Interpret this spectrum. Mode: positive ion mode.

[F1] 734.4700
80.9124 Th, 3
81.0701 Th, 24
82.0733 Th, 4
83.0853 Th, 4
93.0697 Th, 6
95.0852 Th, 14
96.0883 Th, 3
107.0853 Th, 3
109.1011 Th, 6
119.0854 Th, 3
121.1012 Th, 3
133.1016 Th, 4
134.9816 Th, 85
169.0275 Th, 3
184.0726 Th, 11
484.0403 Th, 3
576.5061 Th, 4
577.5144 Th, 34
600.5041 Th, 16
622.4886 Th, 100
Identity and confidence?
Small ions: 109.1011 C8H13+, 95.0852 C7H11+, 93.0697 C7H9+, 81.0701 C6H9+. Eluted at 5.7 min.

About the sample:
Species: Zea mays, Bacillus subtilis
Acquired on: Q-Exactive
Preparation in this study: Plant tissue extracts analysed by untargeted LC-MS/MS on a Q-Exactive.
Material: root
Time: time point T3
Title: Corn Time Laps II
Keywords: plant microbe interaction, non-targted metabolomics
